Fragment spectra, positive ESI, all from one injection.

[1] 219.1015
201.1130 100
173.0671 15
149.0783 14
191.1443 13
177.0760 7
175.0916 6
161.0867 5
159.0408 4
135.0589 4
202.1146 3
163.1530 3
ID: The ion is C13H15O3+. This scan alone may not settle the call. Much of the strong signal is not assigned to this ion. tR 6.8 min.

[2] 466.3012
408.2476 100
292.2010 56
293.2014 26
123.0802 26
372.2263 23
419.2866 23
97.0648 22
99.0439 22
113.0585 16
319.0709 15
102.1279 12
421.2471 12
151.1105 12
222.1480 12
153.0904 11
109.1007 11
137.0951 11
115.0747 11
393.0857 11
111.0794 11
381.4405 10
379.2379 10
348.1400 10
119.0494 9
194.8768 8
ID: Small ions: 109.1007 C8H13+, 102.1279 C6H16N+. tR 6.6 min.

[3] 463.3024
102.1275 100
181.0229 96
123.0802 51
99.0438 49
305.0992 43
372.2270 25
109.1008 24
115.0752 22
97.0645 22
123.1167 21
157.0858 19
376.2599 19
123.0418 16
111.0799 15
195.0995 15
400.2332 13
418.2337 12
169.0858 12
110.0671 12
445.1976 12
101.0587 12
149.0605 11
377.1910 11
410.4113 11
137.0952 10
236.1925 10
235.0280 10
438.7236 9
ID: Small ions: 123.1167 C9H15+, 109.1008 C8H13+, 102.1275 C6H16N+. tR 6.7 min.

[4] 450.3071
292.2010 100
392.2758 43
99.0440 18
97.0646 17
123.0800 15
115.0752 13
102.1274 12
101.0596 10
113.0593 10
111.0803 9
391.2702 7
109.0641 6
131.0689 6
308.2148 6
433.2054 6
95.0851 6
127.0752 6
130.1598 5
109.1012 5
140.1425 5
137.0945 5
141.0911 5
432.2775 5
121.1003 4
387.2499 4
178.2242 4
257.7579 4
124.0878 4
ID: Small ions: 140.1425 C9H18N+, 130.1598 C8H20N+, 109.1012 C8H13+, 102.1274 C6H16N+, 95.0851 C7H11+. tR 6.2 min.

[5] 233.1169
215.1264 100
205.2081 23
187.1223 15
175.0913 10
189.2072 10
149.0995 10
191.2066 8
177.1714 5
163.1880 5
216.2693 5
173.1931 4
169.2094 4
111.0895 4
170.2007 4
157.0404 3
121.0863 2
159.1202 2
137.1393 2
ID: The ion is C14H17O3+. This scan alone may not settle the call. Much of the strong signal is not assigned to this ion. tR 7.3 min.

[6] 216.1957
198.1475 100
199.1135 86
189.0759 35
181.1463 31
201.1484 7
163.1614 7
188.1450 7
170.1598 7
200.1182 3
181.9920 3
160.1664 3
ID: Best ion formula, uncertain: C12H26NO2+. Much of the strong signal is not assigned to this ion. tR 6.1 min.

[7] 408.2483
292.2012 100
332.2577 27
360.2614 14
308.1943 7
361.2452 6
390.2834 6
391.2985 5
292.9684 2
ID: Tentative formulas, best first: C21H34N3O5+ (score 0.31, explains 67%). tR 7.1 min.

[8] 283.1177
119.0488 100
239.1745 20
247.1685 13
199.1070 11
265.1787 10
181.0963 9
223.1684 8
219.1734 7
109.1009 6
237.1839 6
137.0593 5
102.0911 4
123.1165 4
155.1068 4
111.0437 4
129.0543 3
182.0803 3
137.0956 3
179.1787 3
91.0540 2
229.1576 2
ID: Likely formula C14H18O6 ([M+H]+, ion C14H19O6+). tR 6.5 min.
Peak assignments: 109.1009 C8H13+; 119.0488 C8H7O+; 137.0593 C8H9O2+

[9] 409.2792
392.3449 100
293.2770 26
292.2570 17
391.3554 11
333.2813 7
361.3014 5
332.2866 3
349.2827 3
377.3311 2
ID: Best ion formula, uncertain: C21H37N4O4+. This ion alone may not settle the call. Much of the strong signal is not assigned to this ion. tR 6.5 min.

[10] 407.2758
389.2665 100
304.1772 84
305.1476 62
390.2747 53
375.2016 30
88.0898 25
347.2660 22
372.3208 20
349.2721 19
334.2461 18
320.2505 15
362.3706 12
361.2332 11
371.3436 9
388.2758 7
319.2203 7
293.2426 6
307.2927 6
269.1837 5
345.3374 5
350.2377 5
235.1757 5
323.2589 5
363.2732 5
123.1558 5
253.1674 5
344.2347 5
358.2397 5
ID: Losses from the precursor: H2O to 389.2665, C2H6O to 361.2332. tR 6.1 min.

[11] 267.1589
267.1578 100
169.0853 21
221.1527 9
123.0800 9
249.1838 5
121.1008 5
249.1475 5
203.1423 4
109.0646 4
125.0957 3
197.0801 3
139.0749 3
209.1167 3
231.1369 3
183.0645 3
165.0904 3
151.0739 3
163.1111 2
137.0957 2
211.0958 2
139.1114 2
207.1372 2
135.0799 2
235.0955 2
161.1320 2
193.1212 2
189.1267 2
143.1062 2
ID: Likely formula C15H22O4 ([M+H]+, ion C15H23O4+). tR 6.1 min.
Peak assignments: 109.0646 C7H9O+; 121.1008 C9H13+; 123.0800 C8H11O+; 125.0957 C8H13O+; 135.0799 C9H11O+; 137.0957 C9H13O+; 139.0749 C8H11O2+; 139.1114 C9H15O+; 143.1062 C8H15O2+; 151.0739 C9H11O2+; 161.1320 C12H17+; 163.1111 C11H15O+; 165.0904 C10H13O2+; 169.0853 C9H13O3+ (loss of C6H10O); 183.0645 C9H11O4+ (loss of C6H12); 189.1267 C13H17O+ (loss of C2H6O3); 193.1212 C12H17O2+ (loss of C3H6O2); 197.0801 C10H13O4+ (loss of C5H10); 203.1423 C14H19O+ (loss of CH2O2 + H2O); 207.1372 C13H19O2+ (loss of C2H4O2); 209.1167 C12H17O3+ (loss of C3H6O); 211.0958 C11H15O4+ (loss of C4H8); 221.1527 C14H21O2+ (loss of CH2O2); 231.1369 C15H19O2+ (loss of 2 H2O); 249.1475 C15H21O3+ (loss of H2O); 267.1578 precursor

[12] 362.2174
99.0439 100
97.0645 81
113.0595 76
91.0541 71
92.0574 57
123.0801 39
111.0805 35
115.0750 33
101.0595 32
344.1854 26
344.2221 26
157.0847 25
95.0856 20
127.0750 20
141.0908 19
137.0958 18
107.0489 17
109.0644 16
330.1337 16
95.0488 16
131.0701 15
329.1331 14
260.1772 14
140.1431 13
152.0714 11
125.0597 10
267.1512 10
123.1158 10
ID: Likely formula C17H28O7 ([M+NH4]+, ion C17H32NO7+). tR 5.9 min.
Peak assignments: 91.0541 C7H7+; 95.0488 C6H7O+; 95.0856 C7H11+; 97.0645 C6H9O+; 99.0439 C5H7O2+; 101.0595 C5H9O2+; 107.0489 C7H7O+; 109.0644 C7H9O+; 111.0805 C7H11O+; 113.0595 C6H9O2+; 115.0750 C6H11O2+; 123.0801 C8H11O+; 123.1158 C9H15+; 125.0597 C7H9O2+; 127.0750 C7H11O2+; 131.0701 C6H11O3+; 137.0958 C9H13O+; 141.0908 C8H13O2+; 152.0714 C8H10NO2+; 157.0847 C8H13O3+
Possible structures for C17H28O7 [M+NH4]+ (probability): C=C(C)C(O)(C1COC(C)(C)O1)C(OC(C)=O)C1COC(C)(C)O1 6%; Monic acid A, CC(=CC(=O)O)CC1OCC(CC2OC2C(C)C(C)O)C(O)C1O 5%; other 89%

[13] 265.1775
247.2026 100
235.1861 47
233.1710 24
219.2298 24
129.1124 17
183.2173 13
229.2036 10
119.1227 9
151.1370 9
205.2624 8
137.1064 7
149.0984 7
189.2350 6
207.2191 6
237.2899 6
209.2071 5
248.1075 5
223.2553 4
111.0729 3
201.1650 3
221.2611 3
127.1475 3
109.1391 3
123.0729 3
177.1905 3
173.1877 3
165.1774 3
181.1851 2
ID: The ion is C16H25O3+. This scan alone may not settle the call. Much of the strong signal is not assigned to this ion. tR 7.2 min.

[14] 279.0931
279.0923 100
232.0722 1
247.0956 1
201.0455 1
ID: Best ion formula, uncertain: C18H16OP+. tR 7.3 min.

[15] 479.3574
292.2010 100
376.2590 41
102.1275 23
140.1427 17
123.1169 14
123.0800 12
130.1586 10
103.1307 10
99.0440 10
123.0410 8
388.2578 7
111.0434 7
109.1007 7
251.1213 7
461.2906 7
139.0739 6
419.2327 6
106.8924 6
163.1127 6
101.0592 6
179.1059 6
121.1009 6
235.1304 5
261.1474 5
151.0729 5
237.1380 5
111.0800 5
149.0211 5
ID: Small ions: 140.1427 C9H18N+, 130.1586 C8H20N+, 123.1169 C9H15+, 121.1009 C9H13+, 109.1007 C8H13+, 102.1275 C6H16N+. tR 7.0 min.

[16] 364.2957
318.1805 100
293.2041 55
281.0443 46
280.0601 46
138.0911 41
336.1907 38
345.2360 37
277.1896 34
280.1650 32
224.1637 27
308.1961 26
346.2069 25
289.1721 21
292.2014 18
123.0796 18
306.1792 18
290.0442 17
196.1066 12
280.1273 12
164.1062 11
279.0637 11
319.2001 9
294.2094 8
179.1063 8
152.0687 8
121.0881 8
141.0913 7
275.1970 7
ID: Small ions: 141.0913 C8H13O2+. tR 7.4 min.

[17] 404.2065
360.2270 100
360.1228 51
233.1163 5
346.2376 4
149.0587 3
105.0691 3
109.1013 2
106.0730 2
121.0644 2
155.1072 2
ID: Best ion formula, uncertain: C22H30NO6+. This scan alone may not settle the call. Much of the strong signal is not assigned to this ion. tR 7.5 min.

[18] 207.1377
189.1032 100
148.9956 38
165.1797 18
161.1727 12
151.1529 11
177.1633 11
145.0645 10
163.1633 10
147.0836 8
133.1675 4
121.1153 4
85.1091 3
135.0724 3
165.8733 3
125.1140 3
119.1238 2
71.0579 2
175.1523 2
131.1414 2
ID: The ion is C13H19O2+. This scan alone may not settle the call. Much of the strong signal is not assigned to this ion. tR 6.2 min.

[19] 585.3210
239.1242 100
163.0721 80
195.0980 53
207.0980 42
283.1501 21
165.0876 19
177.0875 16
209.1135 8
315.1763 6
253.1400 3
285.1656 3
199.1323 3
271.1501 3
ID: Tentative formulas, best first: C28H50NaO11+ (score 0.10, explains 100%). tR 6.3 min.

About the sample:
Organism or sample type: Homo sapiens
Acquired on: LTQ Orbitrap Velos
Preparation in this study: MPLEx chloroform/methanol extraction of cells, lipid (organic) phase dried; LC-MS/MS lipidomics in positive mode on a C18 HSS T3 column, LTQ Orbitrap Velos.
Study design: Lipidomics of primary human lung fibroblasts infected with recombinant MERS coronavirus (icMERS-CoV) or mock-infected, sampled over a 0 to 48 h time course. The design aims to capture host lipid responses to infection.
Material: primary lung fibroblasts
Time: 12 h
Method: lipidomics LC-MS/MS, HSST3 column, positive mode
Treatment: mock infection (control)
Title: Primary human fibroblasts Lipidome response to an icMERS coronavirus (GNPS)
